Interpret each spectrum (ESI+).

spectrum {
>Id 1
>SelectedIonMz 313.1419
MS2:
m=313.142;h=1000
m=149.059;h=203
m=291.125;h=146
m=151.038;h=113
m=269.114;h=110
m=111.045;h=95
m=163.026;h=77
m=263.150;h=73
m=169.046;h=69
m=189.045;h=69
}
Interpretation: Best ion formula, uncertain: C19H21O4+. A better scan would help confirm this. Retention time: 2.8 min.

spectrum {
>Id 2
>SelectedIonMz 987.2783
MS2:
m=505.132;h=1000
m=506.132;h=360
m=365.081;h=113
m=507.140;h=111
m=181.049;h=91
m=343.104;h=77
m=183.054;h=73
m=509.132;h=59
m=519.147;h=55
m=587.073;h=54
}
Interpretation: Best ion formula, uncertain: C44H52NaO24+. This ion alone may not settle the call. Retention time: 2.8 min.
Peak formulas, by exact mass: m/z 181.049 C9H9O4+

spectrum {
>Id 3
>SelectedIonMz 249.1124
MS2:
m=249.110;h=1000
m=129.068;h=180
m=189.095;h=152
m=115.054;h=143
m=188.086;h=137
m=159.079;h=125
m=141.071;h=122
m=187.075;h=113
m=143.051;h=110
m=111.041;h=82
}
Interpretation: Best ion formula, uncertain: C14H17O4+. Retention time: 2.8 min.

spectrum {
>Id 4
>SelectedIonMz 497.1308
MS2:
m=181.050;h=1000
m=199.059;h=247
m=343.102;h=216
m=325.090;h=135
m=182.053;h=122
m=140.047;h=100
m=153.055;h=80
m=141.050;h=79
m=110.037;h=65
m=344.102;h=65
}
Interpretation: Tentatively COc1cc(C(=O)OCC2OC(Oc3cc(C(=O)O)ccc3O)C(O)C(O)C2O)cc(OC)c1O or a related isomer (C22H24O13, [M+H]+). A better scan would help confirm this. Retention time: 2.9 min.
Peak formulas, by exact mass: m/z 343.102 C15H19O9+; m/z 325.090 C15H17O8+; m/z 199.059 C9H11O5+; m/z 181.050 C9H9O4+; m/z 153.055 C8H9O3+

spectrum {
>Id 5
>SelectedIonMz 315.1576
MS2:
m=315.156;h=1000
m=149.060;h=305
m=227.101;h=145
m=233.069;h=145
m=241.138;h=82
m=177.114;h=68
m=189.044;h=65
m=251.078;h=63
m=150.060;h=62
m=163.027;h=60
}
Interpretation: Best ion formula, uncertain: C19H23O4+. A better scan would help confirm this. Retention time: 2.9 min.

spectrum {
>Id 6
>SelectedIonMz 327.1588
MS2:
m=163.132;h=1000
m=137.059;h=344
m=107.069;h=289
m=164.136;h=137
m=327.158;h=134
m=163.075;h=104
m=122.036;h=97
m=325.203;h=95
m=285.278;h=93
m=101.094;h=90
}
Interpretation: Composition C20H23O4+; not identified further. Retention time: 2.9 min.

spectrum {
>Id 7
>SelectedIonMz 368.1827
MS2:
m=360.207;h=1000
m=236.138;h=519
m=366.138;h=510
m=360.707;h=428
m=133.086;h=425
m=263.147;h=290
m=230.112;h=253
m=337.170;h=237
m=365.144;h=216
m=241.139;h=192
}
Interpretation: Composition C17H26N3O6+; not identified further. A better scan would help confirm this. Retention time: 3.0 min.

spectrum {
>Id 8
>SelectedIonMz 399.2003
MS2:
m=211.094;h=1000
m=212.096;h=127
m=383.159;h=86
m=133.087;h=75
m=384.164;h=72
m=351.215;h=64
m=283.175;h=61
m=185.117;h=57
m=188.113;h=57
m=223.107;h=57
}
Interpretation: Best ion formula, uncertain: C18H32NaO8+. This ion alone may not settle the call. Retention time: 3.0 min.
Peak formulas, by exact mass: m/z 283.175 C12H27O7+; m/z 185.117 C10H17O3+; m/z 133.087 C6H13O3+

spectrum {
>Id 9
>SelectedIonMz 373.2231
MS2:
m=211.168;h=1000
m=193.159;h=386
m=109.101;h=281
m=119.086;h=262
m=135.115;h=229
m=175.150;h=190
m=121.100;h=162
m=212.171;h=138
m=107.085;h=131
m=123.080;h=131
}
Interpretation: Tentatively CC1=C(CCC(C)OC2OC(CO)C(O)C(O)C2O)C(C)(C)CC(=O)C1 or a related isomer (C19H32O7, [M+H]+). Retention time: 3.1 min.
Chance of each structure for C19H32O7 [M+H]+: CC1=C(CCC(C)OC2OC(CO)C(O)C(O)C2O)C(C)(C)CC(=O)C1, p=0.54; something else, p=0.46
Peak formulas, by exact mass: m/z 211.168 C13H23O2+; m/z 193.159 C13H21O+; m/z 135.115 C10H15+; m/z 123.080 C8H11O+; m/z 121.100 C9H13+; m/z 119.086 C9H11+; m/z 109.101 C8H13+; m/z 107.085 C8H11+

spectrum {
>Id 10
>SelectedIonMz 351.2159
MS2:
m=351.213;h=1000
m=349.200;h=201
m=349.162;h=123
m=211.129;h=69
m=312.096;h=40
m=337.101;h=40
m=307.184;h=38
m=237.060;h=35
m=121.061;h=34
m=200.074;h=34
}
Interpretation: Best ion formula, uncertain: C18H32NaO5+. This ion alone may not settle the call. Retention time: 3.7 min.

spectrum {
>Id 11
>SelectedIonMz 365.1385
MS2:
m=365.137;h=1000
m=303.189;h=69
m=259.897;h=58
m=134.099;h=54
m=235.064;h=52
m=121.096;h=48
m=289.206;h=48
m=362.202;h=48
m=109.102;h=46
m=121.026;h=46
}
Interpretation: Best ion formula, uncertain: C20H22NaO5+. This ion alone may not settle the call. Retention time: 3.7 min.

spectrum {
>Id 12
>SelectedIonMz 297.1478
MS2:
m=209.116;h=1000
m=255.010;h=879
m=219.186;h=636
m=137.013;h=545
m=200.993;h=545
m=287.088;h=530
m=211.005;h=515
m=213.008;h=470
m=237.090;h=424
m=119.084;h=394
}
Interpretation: Best ion formula, uncertain: C19H21O3+. A better scan would help confirm this. Retention time: 3.8 min.

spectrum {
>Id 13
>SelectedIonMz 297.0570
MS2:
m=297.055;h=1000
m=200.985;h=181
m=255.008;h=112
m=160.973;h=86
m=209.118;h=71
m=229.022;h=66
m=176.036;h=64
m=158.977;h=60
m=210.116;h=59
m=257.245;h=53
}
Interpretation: [M+H]+ of C14H14Cl2N2O, probably imazalil, C=CCOC(Cn1ccnc1)c1ccc(Cl)cc1Cl. Retention time: 3.8 min.

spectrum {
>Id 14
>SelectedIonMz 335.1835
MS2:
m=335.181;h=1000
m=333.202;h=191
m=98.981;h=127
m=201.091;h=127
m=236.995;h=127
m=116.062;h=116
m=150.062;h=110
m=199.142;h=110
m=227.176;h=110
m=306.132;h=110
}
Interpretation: Best ion formula, uncertain: C17H28NaO5+. This ion alone may not settle the call. Retention time: 3.8 min.

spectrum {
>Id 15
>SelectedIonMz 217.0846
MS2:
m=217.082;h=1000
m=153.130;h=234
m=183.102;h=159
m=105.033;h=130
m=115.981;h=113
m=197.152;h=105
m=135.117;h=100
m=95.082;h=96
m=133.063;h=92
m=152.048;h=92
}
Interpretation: Composition C11H14NaO3+; not identified further. This ion alone may not settle the call. Retention time: 3.8 min.

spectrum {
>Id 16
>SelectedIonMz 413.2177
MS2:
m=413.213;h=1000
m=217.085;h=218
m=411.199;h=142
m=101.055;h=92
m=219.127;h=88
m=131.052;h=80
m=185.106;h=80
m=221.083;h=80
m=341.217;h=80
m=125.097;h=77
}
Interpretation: Best ion formula, uncertain: C19H34NaO8+. This ion alone may not settle the call. Retention time: 3.9 min.

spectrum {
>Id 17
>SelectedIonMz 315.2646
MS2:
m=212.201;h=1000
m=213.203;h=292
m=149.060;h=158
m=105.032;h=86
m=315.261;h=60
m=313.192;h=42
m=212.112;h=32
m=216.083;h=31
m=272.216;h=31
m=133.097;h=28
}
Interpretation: Tentatively 2-[3-(decanoylamino)propyl-dimethylazaniumyl]acetate, CCCCCCCCCC(=O)NCCC[N+](C)(C)CC(=O)[O-] (C17H34N2O3, [M+H]+). Retention time: 3.9 min.
Chance of each structure for C17H34N2O3 [M+H]+: 2-[3-(decanoylamino)propyl-dimethylazaniumyl]acetate, CCCCCCCCCC(=O)NCCC[N+](C)(C)CC(=O)[O-], p=0.51; something else, p=0.49
Peak formulas, by exact mass: m/z 315.261 precursor; m/z 212.201 C13H26NO+; m/z 149.060 C9H9O2+; m/z 105.032 C7H5O+

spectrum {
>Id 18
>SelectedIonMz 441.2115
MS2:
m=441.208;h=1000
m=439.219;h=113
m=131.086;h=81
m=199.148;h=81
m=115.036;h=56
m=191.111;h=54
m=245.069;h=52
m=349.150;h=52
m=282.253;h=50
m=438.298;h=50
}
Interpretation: Best ion formula, uncertain: C20H34NaO9+. This ion alone may not settle the call. Retention time: 4.0 min.

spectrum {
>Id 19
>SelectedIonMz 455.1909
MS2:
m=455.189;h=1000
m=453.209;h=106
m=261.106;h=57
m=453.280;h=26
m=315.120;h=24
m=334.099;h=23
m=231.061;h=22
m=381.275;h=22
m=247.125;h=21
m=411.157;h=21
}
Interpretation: Best ion formula, uncertain: C20H32NaO10+. This ion alone may not settle the call. Retention time: 4.0 min.

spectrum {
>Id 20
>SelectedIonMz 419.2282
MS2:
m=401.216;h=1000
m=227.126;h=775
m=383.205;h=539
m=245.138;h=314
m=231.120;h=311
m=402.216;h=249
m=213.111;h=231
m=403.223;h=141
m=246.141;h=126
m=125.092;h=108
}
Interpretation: Best ion formula, uncertain: C20H35O9+. Retention time: 4.0 min.
Peak formulas, by exact mass: m/z 401.216 C20H33O8+; m/z 383.205 C20H31O7+; m/z 245.138 C12H21O5+; m/z 231.120 C11H19O5+; m/z 227.126 C12H19O4+; m/z 213.111 C11H17O4+

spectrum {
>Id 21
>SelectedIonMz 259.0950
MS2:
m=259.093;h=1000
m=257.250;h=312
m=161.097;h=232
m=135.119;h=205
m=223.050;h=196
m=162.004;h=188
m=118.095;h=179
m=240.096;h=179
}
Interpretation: Best ion formula, uncertain: C13H16NaO4+. This ion alone may not settle the call. Retention time: 4.2 min.

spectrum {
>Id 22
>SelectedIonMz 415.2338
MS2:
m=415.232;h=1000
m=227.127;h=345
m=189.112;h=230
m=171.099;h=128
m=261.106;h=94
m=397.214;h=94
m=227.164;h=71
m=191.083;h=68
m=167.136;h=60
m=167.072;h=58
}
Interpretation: Best ion formula, uncertain: C21H35O8+. Retention time: 4.2 min.
Peak formulas, by exact mass: m/z 227.164 C13H23O3+; m/z 227.127 C12H19O4+; m/z 191.083 C15H11+; m/z 189.112 C9H17O4+; m/z 171.099 C9H15O3+

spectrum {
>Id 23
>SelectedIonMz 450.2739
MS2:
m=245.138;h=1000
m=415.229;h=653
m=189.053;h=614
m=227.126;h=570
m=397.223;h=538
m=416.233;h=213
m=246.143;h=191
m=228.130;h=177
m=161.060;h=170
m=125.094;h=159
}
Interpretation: Best ion formula, uncertain: C21H40NO9+. Retention time: 4.2 min.
Peak formulas, by exact mass: m/z 415.229 C21H35O8+; m/z 397.223 C21H33O7+; m/z 245.138 C12H21O5+; m/z 227.126 C12H19O4+; m/z 189.053 C11H9O3+; m/z 161.060 C10H9O2+; m/z 125.094 C8H13O+

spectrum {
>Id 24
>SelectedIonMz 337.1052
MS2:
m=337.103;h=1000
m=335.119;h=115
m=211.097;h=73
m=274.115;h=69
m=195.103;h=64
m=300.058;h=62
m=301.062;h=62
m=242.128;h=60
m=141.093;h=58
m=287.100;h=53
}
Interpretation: Best ion formula, uncertain: C18H18NaO5+. This ion alone may not settle the call. Retention time: 4.3 min.

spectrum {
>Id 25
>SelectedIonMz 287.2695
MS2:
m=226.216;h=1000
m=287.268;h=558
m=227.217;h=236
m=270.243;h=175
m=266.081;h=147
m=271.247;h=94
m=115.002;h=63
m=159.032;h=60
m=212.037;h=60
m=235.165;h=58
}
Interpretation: Best ion formula, uncertain: C16H35N2O2+. A better scan would help confirm this. Retention time: 4.4 min.
Chance of each structure for C16H34N2O2 [M+H]+: N-[2-(2-hydroxyethylamino)ethyl]dodecanamide, CCCCCCCCCCCC(=O)NCCNCCO, p=0.10; N-[2-(2-aminoethoxy)ethyl]dodecanamide, CCCCCCCCCCCC(=O)NCCOCCN, p=0.07; something else, p=0.83
Peak formulas, by exact mass: m/z 287.268 precursor; m/z 270.243 C16H32NO2+; m/z 226.216 C14H28NO+

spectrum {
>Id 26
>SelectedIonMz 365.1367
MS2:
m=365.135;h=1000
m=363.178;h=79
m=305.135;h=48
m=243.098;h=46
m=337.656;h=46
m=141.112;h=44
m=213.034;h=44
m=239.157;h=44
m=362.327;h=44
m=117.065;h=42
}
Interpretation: Best ion formula, uncertain: C20H22NaO5+. This ion alone may not settle the call. Retention time: 4.4 min.

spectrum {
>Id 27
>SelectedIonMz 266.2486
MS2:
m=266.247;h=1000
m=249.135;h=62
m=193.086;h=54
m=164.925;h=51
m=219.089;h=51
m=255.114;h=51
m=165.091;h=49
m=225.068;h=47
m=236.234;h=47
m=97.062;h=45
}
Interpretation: Best ion formula, uncertain: C17H32NO+. A better scan would help confirm this. Retention time: 4.4 min.

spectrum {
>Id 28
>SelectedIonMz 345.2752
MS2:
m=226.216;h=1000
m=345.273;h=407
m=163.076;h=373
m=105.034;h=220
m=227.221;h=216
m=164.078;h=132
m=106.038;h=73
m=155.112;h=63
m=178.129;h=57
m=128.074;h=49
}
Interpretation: Likely CCCCCCCCCCCC(=O)NCCN(CCO)CC(=O)O or a close isomer (C18H36N2O4, [M+H]+). Retention time: 4.5 min.
Chance of each structure for C18H36N2O4 [M+H]+: CCCCCCCCCCCC(=O)NCCN(CCO)CC(=O)O, p=0.72; something else, p=0.28
Peak formulas, by exact mass: m/z 345.273 precursor; m/z 226.216 C14H28NO+; m/z 163.076 C10H11O2+; m/z 105.034 C7H5O+

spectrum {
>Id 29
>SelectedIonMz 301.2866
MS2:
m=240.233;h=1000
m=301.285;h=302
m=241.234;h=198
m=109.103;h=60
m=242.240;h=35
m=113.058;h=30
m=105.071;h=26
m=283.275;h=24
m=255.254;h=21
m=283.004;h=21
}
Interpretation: Likely lauramidopropyl dimethylamine oxide, CCCCCCCCCCCC(=O)NCCC[N+](C)(C)[O-] or a close isomer (C17H36N2O2, [M+H]+). Retention time: 4.5 min.
Chance of each structure for C17H36N2O2 [M+H]+: lauramidopropyl dimethylamine oxide, CCCCCCCCCCCC(=O)NCCC[N+](C)(C)[O-], p=0.75; something else, p=0.25
Peak formulas, by exact mass: m/z 301.285 precursor; m/z 240.233 C15H30NO+

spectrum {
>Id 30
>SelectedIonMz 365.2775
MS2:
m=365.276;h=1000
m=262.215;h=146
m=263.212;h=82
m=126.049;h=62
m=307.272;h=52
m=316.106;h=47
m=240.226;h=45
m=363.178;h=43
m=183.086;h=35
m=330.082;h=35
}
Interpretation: Best ion formula, uncertain: C19H38N2NaO3+. A better scan would help confirm this. Retention time: 4.6 min.

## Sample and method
Sample origin: Homo sapiens
Instrument: maXis
Run details: material: skin swab
Project: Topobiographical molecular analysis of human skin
